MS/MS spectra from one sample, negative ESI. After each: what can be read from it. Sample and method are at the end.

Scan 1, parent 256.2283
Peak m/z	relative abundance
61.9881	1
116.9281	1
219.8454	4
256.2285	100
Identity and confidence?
Ion formula probably C15H30NO2-. CE 27.5.

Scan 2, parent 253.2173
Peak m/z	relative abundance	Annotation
59.0139	3	C2H3O2- (loss of C14H26)
83.0503	2	C5H7O- (loss of C11H22O)
113.1086	1
235.2062	1	C16H27O- (loss of H2O)
253.2173	100	C16H29O2- precursor
Best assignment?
Ion C16H29O2-, likely [M-H]- of C16H30O2; structure open. Likely class: Fatty Acyls. Confidence 0.99. CE 27.5.

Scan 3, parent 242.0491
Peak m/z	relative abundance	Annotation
79.9574	32
80.9652	8	HO3S- (loss of C10H11NO)
106.9810	5	C2H3O3S- (loss of C8H9NO)
112.9374	10
124.0074	100	C2H6NO3S- (loss of C8H6O)
129.0381	6	C6H9OS- (loss of C4H3NO3)
242.0492	66	C10H12NO4S- precursor
Identity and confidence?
Tentatively phenylacetyltaurine, O=C(Cc1ccccc1)NCCS(=O)(=O)O (C10H13NO4S, [M-H]-). Confidence 0.64. CE 27.5.
Possible structures for C10H13NO4S [M-H]- (probability): phenylacetyltaurine, O=C(Cc1ccccc1)NCCS(=O)(=O)O 0.64 | something else 0.36

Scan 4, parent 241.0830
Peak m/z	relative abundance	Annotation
59.0137	11	C2H3O2- (loss of C8H10N2O3)
73.0115	5
78.9592	14
79.9576	5
80.9651	9
82.0298	5	C4H4NO- (loss of C6H9NO4)
96.9600	6
112.0406	7	C5H6NO2- (loss of C5H7NO3)
125.0356	11	C5H5N2O2- (loss of C5H8O3)
151.0401	5	C8H7O3- (loss of C2H6N2O2)
151.0509	25	C7H7N2O2- (loss of C3H6O3)
152.9687	14
153.0124	27
163.0041	9
178.0268	10	C9H6O4-•
197.1307	7
211.0606	7
241.0839	100	C10H13N2O5- precursor
What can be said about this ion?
Ion formula probably C10H13N2O5-. Confidence 0.72. CE 27.5.

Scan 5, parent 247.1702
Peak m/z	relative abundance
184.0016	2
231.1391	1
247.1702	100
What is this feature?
Ion formula probably C16H23O2-. CE 27.5.

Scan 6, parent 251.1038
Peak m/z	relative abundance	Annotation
71.0251	2
72.0093	2
73.0407	100	C2H5N2O- (loss of C10H10O3)
103.0514	4	C3H7N2O2- (loss of C9H8O2)
145.0664	6	C10H9O- (loss of C2H6N2O3)
147.0453	17	C9H7O2- (loss of C3H8N2O2)
164.0717	27	C9H10NO2- (loss of C3H5NO2)
189.0553	4	C11H9O3- (loss of CH6N2O)
221.0932	55	C11H13N2O3- (loss of CH2O)
222.0966	3
251.1039	49	C12H15N2O4- precursor
Identity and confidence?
Likely Ser-phe, NC(CO)C(=O)NC(Cc1ccccc1)C(=O)O or a close isomer (C12H16N2O4, [M-H]-). Likely class: Carboxylic acids and derivatives. Confidence 0.89. CE 27.5.
Possible structures for C12H16N2O4 [M-H]- (probability): Ser-phe, NC(CO)C(=O)NC(Cc1ccccc1)C(=O)O 0.89 | something else 0.11

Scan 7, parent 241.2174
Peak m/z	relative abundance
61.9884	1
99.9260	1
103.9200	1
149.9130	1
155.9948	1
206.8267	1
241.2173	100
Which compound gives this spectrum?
Ion formula probably C15H29O2-. CE 27.5.

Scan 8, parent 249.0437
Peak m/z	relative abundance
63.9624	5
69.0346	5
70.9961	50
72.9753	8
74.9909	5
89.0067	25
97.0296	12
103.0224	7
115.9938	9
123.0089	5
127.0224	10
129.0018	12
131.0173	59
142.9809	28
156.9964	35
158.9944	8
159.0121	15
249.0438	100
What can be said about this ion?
Candidate ion formulas, none certain: C9H13O6S- 0.89. Top candidate: [M-H]- of C9H14O6S. Under C9H13O6S-: main product ions: 159.0121 C6H7O3S-, 158.9944 C5H3O6-, 156.9964 C6H5O3S-, 142.9809 C5H3O3S-, 131.0173 C5H7O2S-, 129.0018 C5H5O2S-, 127.0224 C6H7OS-, 103.0224 C4H7OS-, 97.0296 C5H5O2-, 89.0067 C3H5OS-, 74.9909 C2H3OS-, 72.9753 C2HOS-, 70.9961 C3H3S-, 69.0346 C4H5O-. CE 27.5.

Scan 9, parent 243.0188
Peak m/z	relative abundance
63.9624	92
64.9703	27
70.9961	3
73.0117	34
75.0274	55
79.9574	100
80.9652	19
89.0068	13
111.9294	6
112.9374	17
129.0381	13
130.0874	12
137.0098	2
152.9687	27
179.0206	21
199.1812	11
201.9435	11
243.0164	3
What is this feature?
Candidate ion formulas, none certain: C6H11O8S- 0.25. Precursor loses C6H10O5 to 80.9652. CE 27.5.

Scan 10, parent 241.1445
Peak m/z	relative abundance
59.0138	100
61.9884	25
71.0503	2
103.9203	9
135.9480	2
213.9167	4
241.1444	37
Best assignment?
Candidate ion formulas, none certain: C13H21O4- 0.49. Low-mass fragments fit 59.0138 C2H3O2-. CE 27.5.

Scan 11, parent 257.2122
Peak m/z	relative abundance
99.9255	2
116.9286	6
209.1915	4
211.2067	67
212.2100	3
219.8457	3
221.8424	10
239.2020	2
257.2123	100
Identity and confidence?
Candidate ion formulas, none certain: C15H29O3- 0.93. Under C15H29O3-: assigned ions: 211.2067 C14H27O-, 209.1915 C14H25O-. Precursor loses CH2O2 to 211.2067. CE 27.5.

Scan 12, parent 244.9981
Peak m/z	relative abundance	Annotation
73.0117	10	C3H5S- (loss of C3H8O4S2)
79.9574	100
80.9651	5	HO3S- (loss of C6H12OS2)
89.0067	4	C3H5OS- (loss of C3H8O3S2)
112.9374	6	HO3S2- (loss of C6H12OS)
152.9688	50	C3H5O3S2- (loss of C3H8OS)
244.9966	4	C6H13O4S3- precursor
Identity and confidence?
Ion formula probably C6H13O4S3-. Confidence 0.76. CE 27.5.
Possible structures for C6H14O4S3 [M-H]- (probability): 3-(ethoxysulfanylmethylsulfanyl)propane-1-sulfonic acid, CCOSCSCCCS(=O)(=O)O 0.12 | something else 0.88

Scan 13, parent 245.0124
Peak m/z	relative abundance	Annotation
55.0188	13	C3H3O- (loss of C6H6O5S)
56.9804	10	C2HS- (loss of C7H8O6)
70.9961	67	C3H3S- (loss of C6H6O6)
71.0138	19	C3H3O2- (loss of C6H6O4S)
73.0295	10	C3H5O2- (loss of C6H4O4S)
82.9961	64	C4H3S- (loss of C5H6O6)
89.0068	18	C3H5OS- (loss of C6H4O5)
99.0087	26	C4H3O3- (loss of C5H6O3S)
111.0087	14	C5H3O3- (loss of C4H6O3S)
112.9881	65	C4HO4- (loss of C5H8O2S)
126.9860	76	C5H3O2S- (loss of C4H6O4)
129.0015	11	C5H5O2S- (loss of C4H4O4)
141.0014	10	C6H5O2S- (loss of C3H4O4)
142.9987	14	C5H3O5- (loss of C4H6OS)
156.9963	18	C6H5O3S- (loss of C3H4O3)
173.0092	23	C6H5O6- (loss of C3H4S)
217.0170	14	C8H9O5S- (loss of CO)
245.0124	100	C9H9O6S- precursor
Identity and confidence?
Ion formula probably C9H9O6S-. Confidence 0.81. CE 27.5.

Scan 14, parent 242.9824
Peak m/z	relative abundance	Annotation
73.0117	17	C3H5S- (loss of C3H6O4S2)
79.9574	100
80.9651	10	HO3S- (loss of C6H10OS2)
89.0067	7	C3H5OS- (loss of C3H6O3S2)
112.9373	11	HO3S2- (loss of C6H10OS)
130.0874	8
152.9686	61	C3H5O3S2- (loss of C3H6OS)
199.1812	4
242.9823	3	C6H11O4S3- precursor
What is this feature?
Tentatively 3-ethoxycarbothioylsulfanylpropane-1-sulfonic acid, CCOC(=S)SCCCS(=O)(=O)O (C6H12O4S3, [M-H]-). Confidence 0.66. CE 27.5.
Possible structures for C6H12O4S3 [M-H]- (probability): 3-ethoxycarbothioylsulfanylpropane-1-sulfonic acid, CCOC(=S)SCCCS(=O)(=O)O 0.66 | something else 0.34

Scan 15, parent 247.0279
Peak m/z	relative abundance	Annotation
57.0344	4	C3H5O- (loss of C6H6O5S)
59.0137	5	C2H3O2- (loss of C7H8O4S)
71.0139	19	C3H3O2- (loss of C6H8O4S)
72.9925	4	C2HO3- (loss of C7H10O3S)
73.0293	4
79.9575	12
83.0137	8	C4H3O2- (loss of C5H8O4S)
85.0296	4
87.0088	4	C3H3O3- (loss of C6H8O3S)
99.0089	28	C4H3O3- (loss of C5H8O3S)
111.0088	10	C5H3O3- (loss of C4H8O3S)
112.9881	100	C4HO4- (loss of C5H10O2S)
115.0035	7	C4H3O4- (loss of C5H8O2S)
129.0015	6	C5H5O2S- (loss of C4H6O4)
142.9986	32	C5H3O5- (loss of C4H8OS)
145.0139	4	C5H5O5- (loss of C4H6OS)
173.0092	31	C6H5O6- (loss of C3H6S)
174.0168	29	C6H6O6-•
Annotation?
Ion formula probably C9H11O6S-. Confidence 0.51. CE 27.5.

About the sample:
Study organism: Allium macrostemon
MS platform: Q Exactive
Data set: Reference metabolome of Allium macrostemon, several tissues, redundant spectra removed
